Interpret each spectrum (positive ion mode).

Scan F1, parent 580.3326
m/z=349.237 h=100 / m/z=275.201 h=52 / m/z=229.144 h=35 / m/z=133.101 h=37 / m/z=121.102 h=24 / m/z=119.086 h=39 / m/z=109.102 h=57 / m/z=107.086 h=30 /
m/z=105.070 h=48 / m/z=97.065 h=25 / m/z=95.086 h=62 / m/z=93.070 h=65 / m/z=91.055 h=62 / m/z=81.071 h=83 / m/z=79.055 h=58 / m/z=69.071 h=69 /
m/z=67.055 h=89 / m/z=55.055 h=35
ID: By mass alone: 133.101 C10H13+, 121.102 C9H13+, 119.086 C9H11+, 109.102 C8H13+, 107.086 C8H11+, 105.070 C8H9+, 97.065 C6H9O+, 95.086 C7H11+, 93.070 C7H9+, 91.055 C7H7+, 81.071 C6H9+, 79.055 C6H7+. Possible markers: 91.055 (benzyl or tropylium). Energy setting: 27.5.

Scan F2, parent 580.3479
m/z=145.101 h=27 label=C11H13+ / m/z=135.117 h=29 label=C10H15+ / m/z=131.086 h=32 label=C10H11+ / m/z=121.101 h=43 label=C9H13+ / m/z=119.086 h=41 label=C9H11+ / m/z=109.102 h=36 label=C8H13+ / m/z=107.086 h=58 label=C8H11+ / m/z=105.070 h=51 label=C8H9+ /
m/z=97.029 h=36 label=C5H5O2+ / m/z=95.086 h=70 label=C7H11+ / m/z=93.070 h=80 label=C7H9+ / m/z=91.055 h=56 label=C7H7+ / m/z=81.071 h=100 label=C6H9+ / m/z=81.034 h=72 label=C5H5O+ / m/z=79.055 h=81 label=C6H7+ / m/z=69.034 h=38 label=C4H5O+ /
m/z=67.055 h=98 label=C5H7+ / m/z=55.055 h=33 label=C4H7+
ID: Ion formula probably C31H50NO9+. Energy setting: 27.5.

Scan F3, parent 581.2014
m/z=367.117 h=11 label=C21H19O6+ / m/z=355.117 h=100 label=C20H19O6+ / m/z=323.091 h=86 label=C19H15O5+ / m/z=295.096 h=19 label=C18H15O4+ / m/z=267.101 h=13 label=C17H15O3+ / m/z=252.078 h=23 label=C16H12O3+• / m/z=245.081 h=14 label=C14H13O4+ / m/z=167.070 h=15 label=C9H11O3+ /
m/z=153.055 h=95 label=C8H9O3+ / m/z=151.039 h=55 label=C8H7O3+ / m/z=137.060 h=10 label=C8H9O2+ / m/z=125.060 h=22 label=C7H9O2+ / m/z=121.029 h=19 label=C7H5O2+ / m/z=111.044 h=25 label=C6H7O2+ / m/z=110.037 h=21 label=C6H6O2+• / m/z=93.034 h=10 label=C6H5O+ /
m/z=65.039 h=22 label=C5H5+ / m/z=55.019 h=12 label=C3H3O+
ID: Ion formula probably C31H33O11+. Energy setting: 27.5.

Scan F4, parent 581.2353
m/z=581.235 h=100 label=C30H38NaO10+ (precursor) / m/z=385.164 h=1 / m/z=384.153 h=1 / m/z=369.132 h=1 label=C19H22NaO6+ / m/z=231.102 h=1 / m/z=167.070 h=1 label=C9H11O3+ / m/z=160.045 h=1 / m/z=159.042 h=16 label=C8H8NaO2+ /
m/z=139.039 h=1 label=C7H7O3+ / m/z=137.060 h=1 label=C8H9O2+ / m/z=111.042 h=2 label=C4H8NaO2+
ID: Tentatively COc1cc(CC(CO)C(CO)Cc2ccc(OC(CO)C(O)c3ccc(O)c(OC)c3)c(OC)c2)ccc1O (C30H38O10, [M+Na]+). Class: Dibenzylbutane lignans. Energy setting: 27.5.
Structure candidates for C30H38O10 [M+Na]+, most likely first: 51% COc1cc(CC(CO)C(CO)Cc2ccc(OC(CO)C(O)c3ccc(O)c(OC)c3)c(OC)c2)ccc1O; 49% none of these

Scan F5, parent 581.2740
m/z=387.180 h=17 label=C22H27O6+ / m/z=233.117 h=15 label=C14H17O3+ / m/z=201.091 h=18 label=C13H13O2+ / m/z=195.102 h=100 label=C11H15O3+ / m/z=181.086 h=26 label=C10H13O3+ / m/z=180.078 h=5 / m/z=173.096 h=13 label=C12H13O+ / m/z=167.070 h=44 label=C9H11O3+ /
m/z=163.075 h=23 label=C10H11O2+ / m/z=158.073 h=8 / m/z=154.062 h=5 / m/z=145.101 h=7 label=C11H13+ / m/z=135.080 h=16 label=C9H11O+ / m/z=107.049 h=58 label=C7H7O+ / m/z=105.070 h=9 label=C8H9+ / m/z=103.055 h=8 label=C8H7+ /
m/z=91.055 h=7 label=C7H7+ / m/z=79.055 h=7 label=C6H7+
ID: Ion formula probably C33H41O9+. Energy setting: 27.5.

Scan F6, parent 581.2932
m/z=581.293 h=100 label=C28H46NaO11+ (precursor) / m/z=563.281 h=3 / m/z=521.270 h=1 / m/z=519.291 h=3 / m/z=429.174 h=3 label=C18H30NaO10+ / m/z=427.157 h=5 label=C18H28NaO10+ / m/z=411.163 h=1 label=C18H28NaO9+ / m/z=369.151 h=1 /
m/z=367.175 h=1 label=C19H27O7+ / m/z=267.120 h=1 label=C12H20NaO5+ / m/z=119.086 h=1 label=C9H11+ / m/z=107.086 h=1 label=C8H11+ / m/z=105.070 h=1 label=C8H9+ / m/z=93.070 h=1 label=C7H9+ / m/z=91.055 h=1 label=C7H7+ / m/z=85.029 h=1 label=C4H5O2+ /
m/z=81.070 h=1 label=C6H9+ / m/z=79.055 h=1 label=C6H7+
ID: Ion formula probably C28H46NaO11+. Energy setting: 27.5.

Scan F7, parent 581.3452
m/z=581.345 h=100 label=C33H50NaO7+ (precursor) / m/z=477.334 h=19 label=C30H46NaO3+ / m/z=465.297 h=8 label=C28H42NaO4+ / m/z=345.131 h=16 label=C17H22NaO6+ / m/z=301.141 h=22 label=C16H22NaO4+ / m/z=135.117 h=2 label=C10H15+ / m/z=133.102 h=2 label=C10H13+ / m/z=127.000 h=35 label=C3H4NaO4+ /
m/z=121.101 h=2 label=C9H13+ / m/z=119.086 h=2 label=C9H11+ / m/z=107.086 h=3 label=C8H11+ / m/z=105.070 h=2 label=C8H9+ / m/z=95.086 h=3 label=C7H11+ / m/z=93.070 h=3 label=C7H9+ / m/z=91.055 h=2 label=C7H7+ / m/z=81.070 h=4 label=C6H9+ /
m/z=79.055 h=2 label=C6H7+ / m/z=67.055 h=3 label=C5H7+
ID: Ion formula probably C33H50NaO7+. Energy setting: 27.5.

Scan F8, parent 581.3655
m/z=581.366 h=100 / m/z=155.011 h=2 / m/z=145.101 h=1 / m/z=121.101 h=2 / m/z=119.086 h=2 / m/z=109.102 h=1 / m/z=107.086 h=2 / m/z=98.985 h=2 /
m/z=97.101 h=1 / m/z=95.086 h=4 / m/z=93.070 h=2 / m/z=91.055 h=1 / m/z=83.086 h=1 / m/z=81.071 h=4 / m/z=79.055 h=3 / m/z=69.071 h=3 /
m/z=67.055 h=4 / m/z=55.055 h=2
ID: By mass alone: 145.101 C11H13+, 121.101 C9H13+, 119.086 C9H11+, 109.102 C8H13+, 107.086 C8H11+, 97.101 C7H13+, 95.086 C7H11+, 93.070 C7H9+, 91.055 C7H7+, 83.086 C6H11+, 81.071 C6H9+. Possible markers: 91.055 (benzyl or tropylium). Energy setting: 27.5.

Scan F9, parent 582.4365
m/z=547.398 h=66 / m/z=337.273 h=100 label=C21H37O3+ / m/z=285.170 h=35 label=C15H25O5+ / m/z=211.132 h=49 label=C12H19O3+ / m/z=211.097 h=41 label=C11H15O4+ / m/z=193.123 h=35 label=C12H17O2+ / m/z=135.117 h=33 label=C10H15+ / m/z=119.086 h=33 label=C9H11+ /
m/z=107.086 h=47 label=C8H11+ / m/z=105.070 h=35 label=C8H9+ / m/z=95.086 h=58 label=C7H11+ / m/z=93.070 h=64 label=C7H9+ / m/z=91.055 h=52 label=C7H7+ / m/z=81.071 h=72 label=C6H9+ / m/z=81.034 h=37 label=C5H5O+ / m/z=79.055 h=62 label=C6H7+ /
m/z=69.071 h=37 label=C5H9+ / m/z=67.055 h=73 label=C5H7+
ID: Ion formula probably C33H60NO7+. Energy setting: 27.5.

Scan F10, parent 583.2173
m/z=387.143 h=13 label=C21H23O7+ / m/z=355.117 h=8 label=C20H19O6+ / m/z=263.092 h=7 label=C14H15O5+ / m/z=211.096 h=7 label=C11H15O4+ / m/z=191.070 h=86 label=C11H11O3+ / m/z=181.050 h=19 label=C9H9O4+ / m/z=175.075 h=6 label=C11H11O2+ / m/z=167.070 h=68 label=C9H11O3+ /
m/z=163.075 h=20 label=C10H11O2+ / m/z=151.039 h=100 label=C8H7O3+ / m/z=148.052 h=8 / m/z=137.060 h=52 label=C8H9O2+ / m/z=133.065 h=5 label=C9H9O+ / m/z=131.049 h=26 label=C9H7O+ / m/z=123.044 h=5 label=C7H7O2+ / m/z=107.049 h=6 label=C7H7O+ /
m/z=105.070 h=5 label=C8H9+ / m/z=103.055 h=20 label=C8H7+
ID: C31H35O11+; most likely C31H34O11 as [M+H]+. No structure assigned. Class: Furanoid lignans. Energy setting: 27.5.

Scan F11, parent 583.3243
m/z=583.323 h=100 label=C32H48NaO8+ (precursor) / m/z=175.097 h=5 label=C8H15O4+ / m/z=135.117 h=3 label=C10H15+ / m/z=121.101 h=5 label=C9H13+ / m/z=119.086 h=3 label=C9H11+ / m/z=111.081 h=3 label=C7H11O+ / m/z=109.102 h=3 label=C8H13+ / m/z=107.086 h=4 label=C8H11+ /
m/z=105.070 h=3 label=C8H9+ / m/z=95.086 h=7 label=C7H11+ / m/z=93.070 h=5 label=C7H9+ / m/z=91.055 h=4 label=C7H7+ / m/z=83.086 h=10 label=C6H11+ / m/z=81.071 h=8 label=C6H9+ / m/z=79.055 h=4 label=C6H7+ / m/z=69.071 h=5 label=C5H9+ /
m/z=67.055 h=8 label=C5H7+ / m/z=55.055 h=7 label=C4H7+
ID: Ion formula probably C32H48NaO8+. Energy setting: 27.5.

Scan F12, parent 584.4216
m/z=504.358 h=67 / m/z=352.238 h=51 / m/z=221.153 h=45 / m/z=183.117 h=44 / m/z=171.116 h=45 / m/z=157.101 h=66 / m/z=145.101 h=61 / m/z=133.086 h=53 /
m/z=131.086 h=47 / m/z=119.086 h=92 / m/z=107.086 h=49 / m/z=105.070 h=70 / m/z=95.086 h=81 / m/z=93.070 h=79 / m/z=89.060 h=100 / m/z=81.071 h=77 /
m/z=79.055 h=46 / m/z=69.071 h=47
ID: By mass alone: 171.116 C13H15+, 157.101 C12H13+, 145.101 C11H13+, 133.086 C6H13O3+, 131.086 C10H11+, 119.086 C9H11+, 107.086 C8H11+, 105.070 C8H9+, 95.086 C7H11+, 93.070 C7H9+, 89.060 C4H9O2+, 81.071 C6H9+, 79.055 C6H7+. Possible markers: 133.086 (polyethylene glycol unit), 89.060 (polyethylene glycol unit). Energy setting: 27.5.

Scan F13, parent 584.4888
m/z=279.231 h=32 label=C18H31O2+ / m/z=135.117 h=33 label=C10H15+ / m/z=133.086 h=26 / m/z=121.101 h=42 label=C9H13+ / m/z=119.086 h=31 label=C9H11+ / m/z=109.102 h=36 label=C8H13+ / m/z=107.086 h=32 label=C8H11+ / m/z=105.070 h=29 label=C8H9+ /
m/z=95.086 h=88 label=C7H11+ / m/z=93.070 h=62 label=C7H9+ / m/z=91.055 h=41 label=C7H7+ / m/z=89.060 h=44 / m/z=83.086 h=25 label=C6H11+ / m/z=81.071 h=100 label=C6H9+ / m/z=79.055 h=53 label=C6H7+ / m/z=69.068 h=28 /
m/z=67.055 h=79 label=C5H7+ / m/z=55.055 h=30 label=C4H7+
ID: C34H66NO6+; most likely C34H62O6 as [M+NH4]+. No structure assigned. Energy setting: 27.5.

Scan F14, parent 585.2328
m/z=360.153 h=9 / m/z=359.149 h=100 label=C20H23O6+ / m/z=327.122 h=29 label=C19H19O5+ / m/z=313.107 h=9 label=C18H17O5+ / m/z=283.096 h=6 label=C17H15O4+ / m/z=253.086 h=14 label=C16H13O3+ / m/z=240.077 h=7 / m/z=195.102 h=38 label=C11H15O3+ /
m/z=167.070 h=9 label=C9H11O3+ / m/z=163.076 h=6 label=C10H11O2+ / m/z=153.055 h=18 label=C8H9O3+ / m/z=151.039 h=25 label=C8H7O3+ / m/z=125.060 h=11 label=C7H9O2+ / m/z=121.029 h=9 label=C7H5O2+ / m/z=111.044 h=9 label=C6H7O2+ / m/z=110.036 h=8 /
m/z=107.050 h=17 label=C7H7O+ / m/z=65.039 h=7 label=C5H5+
ID: C31H37O11+; most likely C31H36O11 as [M+H]+. No structure assigned. Energy setting: 27.5.
Structure candidates for C31H36O11 [M+H]+, most likely first: 15% COc1cc(C(=O)C(CO)Oc2c(OC)cc(C3Oc4c(OC)cc(CCCO)cc4C3CO)cc2OC)ccc1O (in silico); 85% none of these

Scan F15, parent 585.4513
m/z=585.451 h=100 label=C37H61O5+ (precursor) / m/z=147.117 h=30 label=C11H15+ / m/z=145.101 h=34 label=C11H13+ / m/z=133.101 h=41 label=C10H13+ / m/z=131.086 h=37 label=C10H11+ / m/z=121.101 h=38 label=C9H13+ / m/z=119.086 h=45 label=C9H11+ / m/z=109.101 h=33 label=C8H13+ /
m/z=107.086 h=41 label=C8H11+ / m/z=105.070 h=53 label=C8H9+ / m/z=95.086 h=70 label=C7H11+ / m/z=93.070 h=61 label=C7H9+ / m/z=91.055 h=55 label=C7H7+ / m/z=81.071 h=96 label=C6H9+ / m/z=79.055 h=70 label=C6H7+ / m/z=69.071 h=28 label=C5H9+ /
m/z=67.055 h=85 label=C5H7+ / m/z=55.055 h=32 label=C4H7+
ID: Ion formula probably C37H61O5+. Energy setting: 27.5.

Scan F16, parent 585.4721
m/z=531.441 h=46 label=C34H59O4+ (loss of 3 H2O) / m/z=513.430 h=29 label=C34H57O3+ (loss of H8O4) / m/z=279.232 h=73 label=C18H31O2+ / m/z=261.221 h=22 label=C18H29O+ / m/z=135.117 h=34 label=C10H15+ / m/z=133.101 h=23 label=C10H13+ / m/z=121.101 h=30 label=C9H13+ / m/z=109.102 h=45 label=C8H13+ /
m/z=107.086 h=30 label=C8H11+ / m/z=95.086 h=100 label=C7H11+ / m/z=93.070 h=46 label=C7H9+ / m/z=91.055 h=27 label=C7H7+ / m/z=83.086 h=23 label=C6H11+ / m/z=81.071 h=94 label=C6H9+ / m/z=79.055 h=37 label=C6H7+ / m/z=69.071 h=38 label=C5H9+ /
m/z=67.055 h=78 label=C5H7+ / m/z=55.055 h=25 label=C4H7+
ID: Ion formula probably C34H65O7+. Energy setting: 27.5.

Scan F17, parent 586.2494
m/z=343.117 h=14 / m/z=329.138 h=14 label=C19H21O5+ / m/z=304.053 h=73 / m/z=303.050 h=66 label=C15H11O7+ / m/z=297.112 h=12 label=C18H17O4+ / m/z=211.060 h=9 label=C10H11O5+ / m/z=205.086 h=11 label=C12H13O3+ / m/z=195.102 h=100 label=C11H15O3+ /
m/z=167.071 h=23 label=C9H11O3+ / m/z=163.075 h=22 label=C10H11O2+ / m/z=159.081 h=17 label=C11H11O+ / m/z=151.039 h=27 label=C8H7O3+ / m/z=137.060 h=13 label=C8H9O2+ / m/z=135.081 h=13 label=C9H11O+ / m/z=122.032 h=22 / m/z=121.029 h=65 label=C7H5O2+ /
m/z=107.050 h=46 label=C7H7O+ / m/z=85.029 h=12 label=C4H5O2+
ID: Ion formula probably C27H40NO13+. Energy setting: 27.5.

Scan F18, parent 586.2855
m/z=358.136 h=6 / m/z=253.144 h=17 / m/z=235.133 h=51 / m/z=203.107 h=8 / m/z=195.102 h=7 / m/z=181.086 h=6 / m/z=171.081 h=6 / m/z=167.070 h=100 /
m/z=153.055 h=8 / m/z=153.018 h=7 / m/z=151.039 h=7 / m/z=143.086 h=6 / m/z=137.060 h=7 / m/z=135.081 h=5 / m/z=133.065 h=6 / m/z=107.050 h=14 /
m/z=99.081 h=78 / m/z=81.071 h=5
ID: Candidate ion formulas, none certain: C28H44NO12+ 0.87. If right, neutral C28H40O12, [M+NH4]+. Assuming C28H44NO12+: main product ions: 253.144 C14H21O4+, 235.133 C14H19O3+, 203.107 C13H15O2+, 195.102 C11H15O3+, 181.086 C10H13O3+, 171.081 C12H11O+, 167.070 C9H11O3+, 153.055 C8H9O3+, 153.018 C7H5O4+, 151.039 C8H7O3+, 143.086 C11H11+, 137.060 C8H9O2+, 135.081 C9H11O+, 133.065 C9H9O+, 107.050 C7H7O+, 99.081 C6H11O+, 81.071 C6H9+. Energy setting: 27.5.

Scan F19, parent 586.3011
m/z=221.117 h=14 label=C13H17O3+ / m/z=195.101 h=13 label=C11H15O3+ / m/z=193.086 h=100 label=C11H13O3+ / m/z=192.078 h=17 label=C11H12O3+• / m/z=167.070 h=78 label=C9H11O3+ / m/z=163.076 h=10 label=C10H11O2+ / m/z=163.039 h=10 label=C9H7O3+ / m/z=161.060 h=11 label=C10H9O2+ /
m/z=149.059 h=7 label=C9H9O2+ / m/z=135.081 h=8 label=C9H11O+ / m/z=133.065 h=17 label=C9H9O+ / m/z=119.086 h=7 label=C9H11+ / m/z=107.050 h=13 label=C7H7O+ / m/z=105.070 h=20 label=C8H9+ / m/z=95.086 h=9 label=C7H11+ / m/z=81.071 h=7 label=C6H9+ /
m/z=79.055 h=10 label=C6H7+ / m/z=67.055 h=6 label=C5H7+
ID: Ion formula probably C32H44NO9+. Energy setting: 27.5.

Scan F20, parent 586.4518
m/z=569.423 h=5 / m/z=287.258 h=5 label=C17H35O3+ / m/z=243.232 h=8 label=C15H31O2+ / m/z=177.112 h=21 label=C8H17O4+ / m/z=163.039 h=4 label=C9H7O3+ / m/z=155.179 h=6 label=C11H23+ / m/z=133.086 h=54 label=C6H13O3+ / m/z=117.091 h=7 label=C6H13O2+ /
m/z=107.070 h=4 label=C4H11O3+ / m/z=99.117 h=4 label=C7H15+ / m/z=97.102 h=5 label=C7H13+ / m/z=89.060 h=100 label=C4H9O2+ / m/z=87.045 h=8 label=C4H7O2+ / m/z=85.102 h=20 label=C6H13+ / m/z=73.065 h=8 label=C4H9O+ / m/z=71.086 h=28 label=C5H11+ /
m/z=57.071 h=35 label=C4H9+ / m/z=55.055 h=4 label=C4H7+
ID: [M+NH4]+ of C29H60O10; a weak lead is CCCCCCCCCCCOCCOCCOCCOCCOCCOCCOCCOCCOCCO or something close to it. Class: Organooxygen compounds. Energy setting: 27.5.
Structure candidates for C29H60O10 [M+NH4]+, most likely first: 61% CCCCCCCCCCCOCCOCCOCCOCCOCCOCCOCCOCCOCCO; 39% none of these

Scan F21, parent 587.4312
m/z=277.216 h=60 label=C18H29O2+ / m/z=275.201 h=88 label=C18H27O2+ / m/z=179.143 h=87 label=C12H19O+ / m/z=135.117 h=39 label=C10H15+ / m/z=133.102 h=33 label=C10H13+ / m/z=121.102 h=37 label=C9H13+ / m/z=119.086 h=37 label=C9H11+ / m/z=107.086 h=39 label=C8H11+ /
m/z=105.070 h=63 label=C8H9+ / m/z=95.086 h=60 label=C7H11+ / m/z=93.070 h=72 label=C7H9+ / m/z=91.055 h=56 label=C7H7+ / m/z=81.071 h=100 label=C6H9+ / m/z=79.055 h=74 label=C6H7+ / m/z=71.086 h=26 label=C5H11+ / m/z=69.071 h=28 label=C5H9+ /
m/z=67.055 h=71 label=C5H7+ / m/z=55.055 h=31 label=C4H7+
ID: Ion formula probably C36H59O6+. Energy setting: 27.5.

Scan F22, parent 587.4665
m/z=587.466 h=100 label=C37H63O5+ (precursor) / m/z=147.117 h=24 label=C11H15+ / m/z=133.101 h=36 label=C10H13+ / m/z=131.086 h=25 label=C10H11+ / m/z=121.101 h=28 label=C9H13+ / m/z=119.086 h=37 label=C9H11+ / m/z=109.102 h=29 label=C8H13+ / m/z=107.086 h=32 label=C8H11+ /
m/z=105.070 h=41 label=C8H9+ / m/z=95.086 h=61 label=C7H11+ / m/z=93.070 h=58 label=C7H9+ / m/z=91.055 h=38 label=C7H7+ / m/z=83.086 h=21 label=C6H11+ / m/z=81.071 h=78 label=C6H9+ / m/z=79.055 h=42 label=C6H7+ / m/z=69.071 h=32 label=C5H9+ /
m/z=67.055 h=70 label=C5H7+ / m/z=55.055 h=34 label=C4H7+
ID: Ion formula probably C37H63O5+. Energy setting: 27.5.

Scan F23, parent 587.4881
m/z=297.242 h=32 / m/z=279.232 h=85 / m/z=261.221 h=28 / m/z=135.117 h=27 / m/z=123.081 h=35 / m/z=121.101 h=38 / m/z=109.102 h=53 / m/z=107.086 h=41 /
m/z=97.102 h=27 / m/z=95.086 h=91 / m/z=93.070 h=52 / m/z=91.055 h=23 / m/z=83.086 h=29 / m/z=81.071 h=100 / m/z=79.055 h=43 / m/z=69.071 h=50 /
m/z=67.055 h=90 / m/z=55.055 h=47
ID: By mass alone: 135.117 C10H15+, 123.081 C8H11O+, 121.101 C9H13+, 109.102 C8H13+, 107.086 C8H11+, 97.102 C7H13+, 95.086 C7H11+, 93.070 C7H9+, 91.055 C7H7+, 83.086 C6H11+, 81.071 C6H9+, 79.055 C6H7+. Possible markers: 91.055 (benzyl or tropylium). Energy setting: 27.5.

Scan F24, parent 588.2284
m/z=387.128 h=6 label=C17H23O10+ / m/z=369.116 h=5 / m/z=226.079 h=2 / m/z=225.076 h=66 label=C11H13O5+ / m/z=185.081 h=19 label=C9H13O4+ / m/z=169.050 h=3 / m/z=167.070 h=7 label=C9H11O3+ / m/z=154.063 h=4 /
m/z=153.055 h=10 label=C8H9O3+ / m/z=152.043 h=3 / m/z=151.039 h=100 label=C8H7O3+ / m/z=139.039 h=2 / m/z=125.060 h=8 label=C7H9O2+ / m/z=111.044 h=2 / m/z=110.037 h=3 / m/z=109.029 h=2 /
m/z=81.034 h=4 / m/z=69.100 h=4
ID: C26H38NO14+; most likely C26H34O14 as [M+NH4]+. No structure assigned. Energy setting: 27.5.
Structure candidates for C26H34O14 [M+NH4]+, most likely first: 29% 2''-Methoxy-(S)-oleuropein, CC=C1C(OC2OC(CO)C(O)C(O)C2O)OC=C(C(=O)OC)C1CC(=O)OCC(OC)c1ccc(O)c(O)c1; 71% none of these

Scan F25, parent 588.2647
m/z=211.096 h=100 label=C11H15O4+ / m/z=193.086 h=59 label=C11H13O3+ / m/z=179.070 h=5 label=C10H11O3+ / m/z=167.070 h=9 label=C9H11O3+ / m/z=165.091 h=13 label=C10H13O2+ / m/z=163.075 h=11 label=C10H11O2+ / m/z=153.018 h=9 label=C7H5O4+ / m/z=151.075 h=6 label=C9H11O2+ /
m/z=150.068 h=13 label=C9H10O2+• / m/z=147.044 h=5 label=C9H7O2+ / m/z=137.060 h=9 label=C8H9O2+ / m/z=133.065 h=18 label=C9H9O+ / m/z=131.049 h=8 label=C9H7O+ / m/z=119.050 h=5 label=C8H7O+ / m/z=105.070 h=17 label=C8H9+ / m/z=103.055 h=6 label=C8H7+ /
m/z=91.055 h=5 label=C7H7+ / m/z=79.055 h=5 label=C6H7+
ID: [M+NH4]+ of C27H38O13; a weak lead is COc1cc(C(O)C(CO)Oc2c(OC)cc(CCCO)cc2OC)ccc1OC1OC(CO)C(O)C(O)C1O or something close to it. Class: Lignan glycosides. Energy setting: 27.5.

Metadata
Organism listed for the study: Callistemon rigidus
Mass spectrometer: Q Exactive
Dataset: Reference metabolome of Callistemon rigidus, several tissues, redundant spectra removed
